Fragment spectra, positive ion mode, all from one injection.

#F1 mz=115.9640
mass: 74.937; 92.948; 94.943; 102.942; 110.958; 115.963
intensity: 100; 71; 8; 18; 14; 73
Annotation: Likely inorganic or metal-containing ion. Retention 602 s.

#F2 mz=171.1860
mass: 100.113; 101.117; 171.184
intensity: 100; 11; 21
label: C6H14N+ loss of C4H9N; -; precursor
Annotation: Ion C10H23N2+, likely [M+H]+ of C10H22N2; structure open. Retention 600 s.

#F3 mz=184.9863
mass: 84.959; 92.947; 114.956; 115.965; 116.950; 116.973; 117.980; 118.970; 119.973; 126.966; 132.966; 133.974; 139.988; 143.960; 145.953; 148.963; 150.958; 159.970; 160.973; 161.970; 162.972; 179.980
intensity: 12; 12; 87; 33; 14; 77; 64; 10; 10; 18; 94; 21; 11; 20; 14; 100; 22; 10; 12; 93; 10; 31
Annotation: Likely inorganic or metal-containing ion. Retention 603 s.

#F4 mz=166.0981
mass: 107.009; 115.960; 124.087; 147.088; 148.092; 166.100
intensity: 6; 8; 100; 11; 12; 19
label: -; -; C6H10N3+ loss of C2H2O; -; -; -
Annotation: Ion C8H12N3O+, likely [M+H]+ of C8H11N3O; structure open. Retention 494 s.
Structure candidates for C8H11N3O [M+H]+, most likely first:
- CC(=O)Nc1cc(C)cc(N)n1 (in silico), p=0.10
- not listed, p=0.90

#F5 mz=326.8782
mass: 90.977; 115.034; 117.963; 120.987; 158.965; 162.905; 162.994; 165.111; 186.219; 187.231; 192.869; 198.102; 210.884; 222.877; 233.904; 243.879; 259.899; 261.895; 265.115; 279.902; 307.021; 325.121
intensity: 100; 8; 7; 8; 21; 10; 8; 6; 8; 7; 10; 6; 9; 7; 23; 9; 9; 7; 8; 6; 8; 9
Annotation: Reads as salt cluster ion (C2H6O6Cl2Na4K+). This scan alone may not settle the call. Retention 593 s.

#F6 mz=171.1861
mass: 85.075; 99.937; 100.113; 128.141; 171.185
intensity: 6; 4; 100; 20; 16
label: C4H9N2+ loss of C6H14; -; C6H14N+ loss of C4H9N; -; precursor
Annotation: Ion C10H23N2+, likely [M+H]+ of C10H22N2; structure open. Retention 601 s.

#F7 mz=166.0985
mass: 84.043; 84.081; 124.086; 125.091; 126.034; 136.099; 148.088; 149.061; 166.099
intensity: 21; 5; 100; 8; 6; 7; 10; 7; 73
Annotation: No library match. Formula candidates: C8H12N3O+, score 0.73. If right, neutral C8H11N3O, [M+H]+. If C8H12N3O+: fragment formulas: 148.088 C8H10N3+, 124.086 C6H10N3+, 84.081 C5H10N+, 84.043 C4H6NO+. Mass differences fit H2O to 148.088, C2H2O to 124.086. Retention 557 s.

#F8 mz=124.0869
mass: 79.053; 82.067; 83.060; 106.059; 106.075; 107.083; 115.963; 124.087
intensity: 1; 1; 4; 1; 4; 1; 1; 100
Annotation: Ion formula probably C6H10N3+. Retention 552 s.

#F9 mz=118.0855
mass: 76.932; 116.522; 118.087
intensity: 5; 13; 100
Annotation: Ion formula probably C5H12NO2+. This scan alone may not settle the call. Retention 554 s.

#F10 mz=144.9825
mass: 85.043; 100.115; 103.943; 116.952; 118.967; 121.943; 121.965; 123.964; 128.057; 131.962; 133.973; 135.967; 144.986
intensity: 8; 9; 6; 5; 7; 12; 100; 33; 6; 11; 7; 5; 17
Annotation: Likely inorganic or metal-containing ion. Retention 536 s.

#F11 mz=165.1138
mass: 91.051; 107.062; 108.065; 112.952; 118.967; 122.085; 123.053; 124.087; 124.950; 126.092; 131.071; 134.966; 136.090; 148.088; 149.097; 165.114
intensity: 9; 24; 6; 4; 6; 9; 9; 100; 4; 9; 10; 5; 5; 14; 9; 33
label: -; C6H7N2+ loss of C2H6N2; -; -; -; -; -; C6H10N3+ loss of C2H3N; -; -; -; -; -; C8H10N3+ loss of NH3; -; precursor
Annotation: The ion is C8H13N4+. This scan alone may not settle the call. Retention 601 s.

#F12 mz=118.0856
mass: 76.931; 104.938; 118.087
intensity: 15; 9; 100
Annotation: Ion formula probably C5H12NO2+. This scan alone may not settle the call. Retention 548 s.

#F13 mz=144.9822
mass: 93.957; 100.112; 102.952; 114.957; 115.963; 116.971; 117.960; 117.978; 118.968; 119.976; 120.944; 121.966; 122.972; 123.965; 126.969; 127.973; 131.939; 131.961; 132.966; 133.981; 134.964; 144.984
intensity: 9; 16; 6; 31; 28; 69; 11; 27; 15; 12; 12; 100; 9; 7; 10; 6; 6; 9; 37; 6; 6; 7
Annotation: Likely inorganic or metal-containing ion. Retention 602 s.

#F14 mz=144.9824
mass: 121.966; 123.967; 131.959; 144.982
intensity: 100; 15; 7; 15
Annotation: Likely inorganic or metal-containing ion. Retention 568 s.

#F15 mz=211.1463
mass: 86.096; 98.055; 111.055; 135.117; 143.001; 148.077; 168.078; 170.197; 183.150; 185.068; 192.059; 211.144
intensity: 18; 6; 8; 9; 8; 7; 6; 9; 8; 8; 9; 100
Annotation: Ion formula probably C11H19N2O2+. This scan alone may not settle the call. Retention 547 s.

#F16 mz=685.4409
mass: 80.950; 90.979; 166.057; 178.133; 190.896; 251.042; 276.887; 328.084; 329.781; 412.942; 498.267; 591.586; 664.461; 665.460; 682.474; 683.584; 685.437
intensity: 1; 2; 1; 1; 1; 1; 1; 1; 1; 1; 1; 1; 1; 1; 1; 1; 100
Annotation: Ion formula probably C42H63NaO4P+. This ion alone may not settle the call. Retention 592 s.

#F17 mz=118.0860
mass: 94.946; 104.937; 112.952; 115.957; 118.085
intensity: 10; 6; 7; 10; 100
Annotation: Ion formula probably C5H12NO2+. Retention 514 s.

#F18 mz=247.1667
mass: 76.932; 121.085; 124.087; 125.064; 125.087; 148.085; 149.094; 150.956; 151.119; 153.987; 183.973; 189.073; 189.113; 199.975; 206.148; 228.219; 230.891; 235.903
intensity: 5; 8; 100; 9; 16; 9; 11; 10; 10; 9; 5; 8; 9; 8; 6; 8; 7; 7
label: -; -; C6H10N3+; -; -; C8H10N3+ loss of C4H9N3; -; -; -; -; -; -; C10H13N4+ loss of C2H6N2; -; -; -; -; -
Annotation: Ion formula probably C12H19N6+. This scan alone may not settle the call. Retention 497 s.

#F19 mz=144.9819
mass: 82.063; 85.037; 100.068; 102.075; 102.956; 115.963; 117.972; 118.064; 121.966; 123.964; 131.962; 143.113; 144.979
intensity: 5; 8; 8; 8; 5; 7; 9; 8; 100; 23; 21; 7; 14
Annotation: Likely inorganic or metal-containing ion. Retention 505 s.

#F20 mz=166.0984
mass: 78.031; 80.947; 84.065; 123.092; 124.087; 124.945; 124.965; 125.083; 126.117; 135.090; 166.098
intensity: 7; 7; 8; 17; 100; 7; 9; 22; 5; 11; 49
label: -; -; -; C7H11N2+ loss of HNCO; C6H10N3+ loss of C2H2O; -; -; -; -; -; precursor
Annotation: Ion C8H12N3O+, likely [M+H]+ of C8H11N3O; structure open. Class: Organonitrogen compounds. This scan alone may not settle the call. Retention 588 s.
Structure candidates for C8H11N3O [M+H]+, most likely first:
- N-(2,5-dimethylpyrimidin-4-yl)acetamide, CC(=O)Nc1nc(C)ncc1C (in silico), p=0.06
- N-(2,6-dimethylpyrimidin-4-yl)acetamide, CC(=O)Nc1cc(C)nc(C)n1 (in silico), p=0.05
- N-(4,6-dimethylpyrimidin-2-yl)acetamide, CC(=O)Nc1nc(C)cc(C)n1, p=0.05
- not listed, p=0.84

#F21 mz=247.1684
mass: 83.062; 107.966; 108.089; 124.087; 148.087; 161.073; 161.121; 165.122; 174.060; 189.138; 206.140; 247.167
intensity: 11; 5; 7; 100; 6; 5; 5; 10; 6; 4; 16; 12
label: C4H7N2+; -; -; C6H10N3+; C8H10N3+ loss of C4H9N3; -; -; -; -; -; C10H16N5+ loss of C2H3N; precursor
Annotation: Ion formula probably C12H19N6+. This scan alone may not settle the call. Retention 595 s.

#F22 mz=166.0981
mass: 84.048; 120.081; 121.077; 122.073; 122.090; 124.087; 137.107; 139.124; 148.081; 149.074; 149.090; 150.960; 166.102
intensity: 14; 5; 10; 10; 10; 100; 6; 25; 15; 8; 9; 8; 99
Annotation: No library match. Formula candidates: C8H12N3O+, score 0.87. If right, neutral C8H11N3O, [M+H]+. If C8H12N3O+: fragments: 124.087 C6H10N3+, 121.077 C7H9N2+. Mass differences fit C2H2O to 124.087. Retention 526 s.

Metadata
Source: Enterobacter cloacae
Mass spectrometer: maXis 4G
This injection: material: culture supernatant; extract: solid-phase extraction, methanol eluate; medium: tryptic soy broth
Title: AMG Bloom Attack
